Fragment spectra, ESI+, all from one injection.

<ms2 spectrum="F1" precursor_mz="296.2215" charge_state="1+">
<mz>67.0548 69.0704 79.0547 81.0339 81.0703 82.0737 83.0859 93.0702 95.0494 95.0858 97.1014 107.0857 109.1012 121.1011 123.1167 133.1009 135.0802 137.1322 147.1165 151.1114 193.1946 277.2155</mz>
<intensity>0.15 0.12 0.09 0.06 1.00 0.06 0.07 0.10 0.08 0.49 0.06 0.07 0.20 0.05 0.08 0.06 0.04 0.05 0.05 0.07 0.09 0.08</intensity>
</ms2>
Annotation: Small ions: 151.1114 C10H15O+, 147.1165 C11H15+, 133.1009 C10H13+, 123.1167 C9H15+, 109.1012 C8H13+, 107.0857 C8H11+, 97.1014 C7H13+, 95.0858 C7H11+, 95.0494 C6H7O+, 93.0702 C7H9+. No formula scored well. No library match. Retention time: 3136 s.

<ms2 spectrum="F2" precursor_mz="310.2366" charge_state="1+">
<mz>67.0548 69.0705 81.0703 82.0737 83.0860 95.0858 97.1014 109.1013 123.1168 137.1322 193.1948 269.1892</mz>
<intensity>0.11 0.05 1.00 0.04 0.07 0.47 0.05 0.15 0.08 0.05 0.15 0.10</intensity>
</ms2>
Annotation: Small ions: 137.1322 C10H17+, 123.1168 C9H15+, 109.1013 C8H13+, 97.1014 C7H13+, 95.0858 C7H11+. No formula scored well. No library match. Retention time: 3142 s.

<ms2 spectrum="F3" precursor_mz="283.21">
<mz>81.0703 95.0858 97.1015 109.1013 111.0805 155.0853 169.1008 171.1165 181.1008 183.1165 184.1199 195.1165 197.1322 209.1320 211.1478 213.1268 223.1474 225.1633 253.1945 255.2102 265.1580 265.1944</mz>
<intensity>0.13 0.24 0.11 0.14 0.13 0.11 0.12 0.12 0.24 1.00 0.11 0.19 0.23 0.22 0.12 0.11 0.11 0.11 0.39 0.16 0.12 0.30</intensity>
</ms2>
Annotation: Small ions: 111.0805 C7H11O+, 109.1013 C8H13+, 97.1015 C7H13+, 95.0858 C7H11+. No formula scored well. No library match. Retention time: 3151 s.

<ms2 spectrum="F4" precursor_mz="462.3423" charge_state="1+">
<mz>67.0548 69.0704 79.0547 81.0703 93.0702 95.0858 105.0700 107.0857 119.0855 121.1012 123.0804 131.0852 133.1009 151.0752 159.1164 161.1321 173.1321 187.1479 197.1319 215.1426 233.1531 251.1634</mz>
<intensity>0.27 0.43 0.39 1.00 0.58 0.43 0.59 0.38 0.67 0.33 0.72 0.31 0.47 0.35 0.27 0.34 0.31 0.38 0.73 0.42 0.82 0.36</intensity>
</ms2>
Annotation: Small ions: 173.1321 C13H17+, 161.1321 C12H17+, 159.1164 C12H15+, 151.0752 C9H11O2+, 133.1009 C10H13+, 131.0852 C10H11+, 123.0804 C8H11O+, 119.0855 C9H11+, 107.0857 C8H11+, 105.0700 C8H9+, 95.0858 C7H11+, 93.0702 C7H9+. No formula scored well. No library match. Retention time: 3160 s.

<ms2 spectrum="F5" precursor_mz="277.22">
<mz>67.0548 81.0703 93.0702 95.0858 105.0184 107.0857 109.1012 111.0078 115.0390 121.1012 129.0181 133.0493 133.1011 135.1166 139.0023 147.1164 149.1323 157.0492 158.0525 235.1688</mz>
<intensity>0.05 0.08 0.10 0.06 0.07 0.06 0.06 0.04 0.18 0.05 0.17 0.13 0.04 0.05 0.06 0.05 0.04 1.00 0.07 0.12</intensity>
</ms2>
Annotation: No formula scored well. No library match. Retention time: 3161 s.

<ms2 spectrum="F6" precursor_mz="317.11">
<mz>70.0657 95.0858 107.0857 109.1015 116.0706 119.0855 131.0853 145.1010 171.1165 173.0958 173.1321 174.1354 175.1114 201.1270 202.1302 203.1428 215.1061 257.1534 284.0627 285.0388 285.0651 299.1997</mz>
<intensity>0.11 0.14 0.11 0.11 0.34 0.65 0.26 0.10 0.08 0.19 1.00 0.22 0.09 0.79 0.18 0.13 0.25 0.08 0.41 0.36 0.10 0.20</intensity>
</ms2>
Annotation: Small ions: 131.0853 C10H11+, 119.0855 C9H11+, 116.0706 C5H10NO2+, 109.1015 C8H13+, 107.0857 C8H11+, 95.0858 C7H11+. No formula scored well. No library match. Retention time: 3168 s.

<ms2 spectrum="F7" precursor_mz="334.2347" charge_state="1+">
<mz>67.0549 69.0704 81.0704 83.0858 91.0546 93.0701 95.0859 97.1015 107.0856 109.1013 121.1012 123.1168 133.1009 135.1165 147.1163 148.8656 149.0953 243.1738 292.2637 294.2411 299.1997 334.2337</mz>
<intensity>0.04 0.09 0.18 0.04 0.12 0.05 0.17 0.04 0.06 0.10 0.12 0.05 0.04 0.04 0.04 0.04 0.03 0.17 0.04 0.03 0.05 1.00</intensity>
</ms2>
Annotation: Small ions: 135.1165 C10H15+, 133.1009 C10H13+, 123.1168 C9H15+, 109.1013 C8H13+, 107.0856 C8H11+, 97.1015 C7H13+, 93.0701 C7H9+, 91.0546 C7H7+, 83.0858 C6H11+. Commonly read as 91.0546 (benzyl or tropylium), though other structures fit. No formula scored well. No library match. Retention time: 3172 s.

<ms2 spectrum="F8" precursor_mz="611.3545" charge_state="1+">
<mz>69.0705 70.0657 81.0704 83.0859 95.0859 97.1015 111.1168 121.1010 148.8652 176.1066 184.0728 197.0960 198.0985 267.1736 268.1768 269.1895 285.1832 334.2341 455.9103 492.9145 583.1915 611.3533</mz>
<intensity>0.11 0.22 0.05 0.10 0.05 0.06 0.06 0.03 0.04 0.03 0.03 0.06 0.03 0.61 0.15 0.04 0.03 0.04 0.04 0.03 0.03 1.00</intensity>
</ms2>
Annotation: Small ions: 111.1168 C8H15+, 97.1015 C7H13+. No formula scored well. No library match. Retention time: 3173 s.

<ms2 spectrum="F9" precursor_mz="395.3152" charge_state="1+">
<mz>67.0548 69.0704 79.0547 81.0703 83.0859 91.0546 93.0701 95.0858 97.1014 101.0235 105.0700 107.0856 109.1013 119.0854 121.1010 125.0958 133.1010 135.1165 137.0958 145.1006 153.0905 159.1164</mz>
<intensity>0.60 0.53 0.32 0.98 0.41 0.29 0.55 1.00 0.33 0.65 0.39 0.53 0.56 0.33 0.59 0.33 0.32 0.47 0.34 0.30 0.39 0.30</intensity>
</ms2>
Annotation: Small ions: 159.1164 C12H15+, 145.1006 C11H13+, 137.0958 C9H13O+, 135.1165 C10H15+, 133.1010 C10H13+, 125.0958 C8H13O+, 119.0854 C9H11+, 109.1013 C8H13+, 107.0856 C8H11+, 105.0700 C8H9+, 101.0235 C4H5O3+, 97.1014 C7H13+, 95.0858 C7H11+, 93.0701 C7H9+. No formula scored well. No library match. Retention time: 3175 s.

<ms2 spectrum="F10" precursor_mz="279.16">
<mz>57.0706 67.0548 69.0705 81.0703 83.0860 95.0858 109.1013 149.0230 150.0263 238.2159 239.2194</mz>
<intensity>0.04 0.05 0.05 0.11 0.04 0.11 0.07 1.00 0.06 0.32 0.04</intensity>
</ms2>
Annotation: Small ions: 109.1013 C8H13+, 95.0858 C7H11+. No formula scored well. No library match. Retention time: 3181 s.

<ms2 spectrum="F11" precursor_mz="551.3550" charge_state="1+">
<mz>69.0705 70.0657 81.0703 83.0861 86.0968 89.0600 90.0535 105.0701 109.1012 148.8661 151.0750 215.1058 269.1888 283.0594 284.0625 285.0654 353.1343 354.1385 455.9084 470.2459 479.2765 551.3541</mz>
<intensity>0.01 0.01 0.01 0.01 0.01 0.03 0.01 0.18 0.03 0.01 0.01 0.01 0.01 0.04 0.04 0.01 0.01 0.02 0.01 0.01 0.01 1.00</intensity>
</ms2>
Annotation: Small ions: 109.1012 C8H13+, 105.0701 C8H9+, 89.0600 C4H9O2+. Commonly read as 89.0600 (polyethylene glycol unit), though other structures fit. No formula scored well. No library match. Retention time: 3184 s.

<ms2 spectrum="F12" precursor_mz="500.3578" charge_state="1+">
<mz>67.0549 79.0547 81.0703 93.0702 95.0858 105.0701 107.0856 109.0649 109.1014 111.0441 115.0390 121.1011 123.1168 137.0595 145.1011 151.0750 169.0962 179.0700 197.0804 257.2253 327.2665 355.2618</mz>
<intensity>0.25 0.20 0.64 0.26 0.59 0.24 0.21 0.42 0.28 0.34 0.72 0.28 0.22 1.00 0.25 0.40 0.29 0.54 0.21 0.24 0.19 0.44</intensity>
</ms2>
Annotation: Small ions: 145.1011 C11H13+, 137.0595 C8H9O2+, 123.1168 C9H15+, 115.0390 C5H7O3+, 111.0441 C6H7O2+, 109.1014 C8H13+, 109.0649 C7H9O+, 107.0856 C8H11+, 105.0701 C8H9+, 95.0858 C7H11+, 93.0702 C7H9+. No formula scored well. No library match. Retention time: 3186 s.

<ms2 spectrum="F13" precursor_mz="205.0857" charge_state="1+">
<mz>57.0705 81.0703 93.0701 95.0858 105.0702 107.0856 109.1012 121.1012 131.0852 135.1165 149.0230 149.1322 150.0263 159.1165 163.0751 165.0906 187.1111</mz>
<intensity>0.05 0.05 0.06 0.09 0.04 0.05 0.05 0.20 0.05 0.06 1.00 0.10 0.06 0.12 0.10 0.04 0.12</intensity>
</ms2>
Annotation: Small ions: 131.0852 C10H11+, 107.0856 C8H11+, 95.0858 C7H11+, 93.0701 C7H9+. No formula scored well. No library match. Retention time: 3186 s.

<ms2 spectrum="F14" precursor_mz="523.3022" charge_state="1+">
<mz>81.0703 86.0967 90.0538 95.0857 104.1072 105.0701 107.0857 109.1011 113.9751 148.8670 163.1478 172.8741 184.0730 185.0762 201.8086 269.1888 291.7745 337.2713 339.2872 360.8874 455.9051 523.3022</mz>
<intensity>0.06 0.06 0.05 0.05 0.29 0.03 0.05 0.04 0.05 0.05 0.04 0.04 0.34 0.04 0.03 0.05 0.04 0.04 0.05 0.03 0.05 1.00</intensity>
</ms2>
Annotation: Small ions: 163.1478 C12H19+, 109.1011 C8H13+, 107.0857 C8H11+, 105.0701 C8H9+, 104.1072 C5H14NO+, 95.0857 C7H11+, 86.0967 C5H12N+. Commonly read as 104.1072 (choline), though other structures fit. No formula scored well. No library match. Retention time: 3193 s.

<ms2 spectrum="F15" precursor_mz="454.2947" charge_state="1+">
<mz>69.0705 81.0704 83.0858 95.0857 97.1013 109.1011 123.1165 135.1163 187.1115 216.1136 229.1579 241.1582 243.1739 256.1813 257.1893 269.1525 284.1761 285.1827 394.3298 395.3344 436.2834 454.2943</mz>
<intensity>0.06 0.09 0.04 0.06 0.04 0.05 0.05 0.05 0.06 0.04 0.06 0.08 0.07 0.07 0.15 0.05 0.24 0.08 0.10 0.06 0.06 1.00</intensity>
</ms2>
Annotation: Small ions: 135.1163 C10H15+, 123.1165 C9H15+, 109.1011 C8H13+, 97.1013 C7H13+, 95.0857 C7H11+, 83.0858 C6H11+. No formula scored well. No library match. Retention time: 3200 s.

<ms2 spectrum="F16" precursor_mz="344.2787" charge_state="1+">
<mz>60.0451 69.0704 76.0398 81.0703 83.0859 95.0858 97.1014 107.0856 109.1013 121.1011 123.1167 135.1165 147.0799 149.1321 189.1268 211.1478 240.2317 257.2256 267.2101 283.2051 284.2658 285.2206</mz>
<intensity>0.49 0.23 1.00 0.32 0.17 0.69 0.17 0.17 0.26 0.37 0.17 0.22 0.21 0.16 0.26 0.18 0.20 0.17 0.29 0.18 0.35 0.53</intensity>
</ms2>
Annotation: Small ions: 135.1165 C10H15+, 123.1167 C9H15+, 109.1013 C8H13+, 107.0856 C8H11+, 97.1014 C7H13+, 95.0858 C7H11+. No formula scored well. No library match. Retention time: 3201 s.

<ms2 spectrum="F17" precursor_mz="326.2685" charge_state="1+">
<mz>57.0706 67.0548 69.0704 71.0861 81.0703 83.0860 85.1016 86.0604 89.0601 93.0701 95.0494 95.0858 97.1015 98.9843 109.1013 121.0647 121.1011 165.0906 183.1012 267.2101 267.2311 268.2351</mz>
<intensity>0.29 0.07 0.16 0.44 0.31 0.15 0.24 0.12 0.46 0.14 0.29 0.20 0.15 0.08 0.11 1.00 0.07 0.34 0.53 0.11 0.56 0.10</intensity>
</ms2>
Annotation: Small ions: 121.0647 C8H9O+, 109.1013 C8H13+, 97.1015 C7H13+, 95.0858 C7H11+, 95.0494 C6H7O+, 93.0701 C7H9+, 89.0601 C4H9O2+. Commonly read as 89.0601 (polyethylene glycol unit), though other structures fit. No formula scored well. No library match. Retention time: 3208 s.

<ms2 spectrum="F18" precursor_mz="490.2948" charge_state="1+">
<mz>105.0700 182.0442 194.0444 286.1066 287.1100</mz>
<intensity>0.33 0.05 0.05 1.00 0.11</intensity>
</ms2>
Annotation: Small ions: 105.0700 C8H9+. No formula scored well. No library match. Retention time: 3209 s.

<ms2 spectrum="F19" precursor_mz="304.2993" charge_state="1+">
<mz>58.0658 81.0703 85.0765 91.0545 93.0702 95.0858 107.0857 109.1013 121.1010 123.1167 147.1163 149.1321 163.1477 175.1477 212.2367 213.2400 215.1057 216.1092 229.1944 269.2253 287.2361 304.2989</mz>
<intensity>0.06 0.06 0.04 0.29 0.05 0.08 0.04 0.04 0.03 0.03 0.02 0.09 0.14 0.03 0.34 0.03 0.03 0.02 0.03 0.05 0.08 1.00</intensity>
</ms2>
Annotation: Small ions: 163.1477 C12H19+, 149.1321 C11H17+, 147.1163 C11H15+, 123.1167 C9H15+, 109.1013 C8H13+, 107.0857 C8H11+, 95.0858 C7H11+, 93.0702 C7H9+, 91.0545 C7H7+. Commonly read as 91.0545 (benzyl or tropylium), though other structures fit. No formula scored well. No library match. Retention time: 3220 s.

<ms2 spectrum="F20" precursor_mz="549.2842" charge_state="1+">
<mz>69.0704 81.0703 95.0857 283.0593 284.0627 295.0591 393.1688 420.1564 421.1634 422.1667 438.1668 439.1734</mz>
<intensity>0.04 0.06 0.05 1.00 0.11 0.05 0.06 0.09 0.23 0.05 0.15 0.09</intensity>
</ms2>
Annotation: No formula scored well. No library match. Retention time: 3225 s.

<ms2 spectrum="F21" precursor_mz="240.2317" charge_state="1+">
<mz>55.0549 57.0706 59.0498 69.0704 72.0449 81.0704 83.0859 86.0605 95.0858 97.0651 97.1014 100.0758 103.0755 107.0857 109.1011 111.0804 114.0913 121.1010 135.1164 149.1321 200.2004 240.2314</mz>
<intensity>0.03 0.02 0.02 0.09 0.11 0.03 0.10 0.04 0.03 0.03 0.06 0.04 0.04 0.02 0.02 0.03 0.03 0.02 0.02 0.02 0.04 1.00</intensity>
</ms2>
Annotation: Small ions: 114.0913 C6H12NO+, 111.0804 C7H11O+, 109.1011 C8H13+, 100.0758 C5H10NO+, 97.1014 C7H13+, 97.0651 C6H9O+, 95.0858 C7H11+. No formula scored well. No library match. Retention time: 3227 s.

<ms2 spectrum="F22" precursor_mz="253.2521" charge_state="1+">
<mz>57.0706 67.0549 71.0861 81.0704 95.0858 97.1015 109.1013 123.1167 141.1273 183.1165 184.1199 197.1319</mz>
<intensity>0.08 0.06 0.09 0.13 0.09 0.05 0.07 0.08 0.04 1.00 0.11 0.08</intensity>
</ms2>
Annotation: Small ions: 123.1167 C9H15+, 109.1013 C8H13+, 95.0858 C7H11+. No formula scored well. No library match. Retention time: 3230 s.

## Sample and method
Organism or sample type: Aspergillus wentii
Mass spectrometer: Q Exactive
Study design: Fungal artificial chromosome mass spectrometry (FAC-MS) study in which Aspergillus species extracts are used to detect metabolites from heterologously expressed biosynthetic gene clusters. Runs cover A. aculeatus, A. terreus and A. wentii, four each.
Project: FAC-MS A terreus
Keywords: FAC-MS
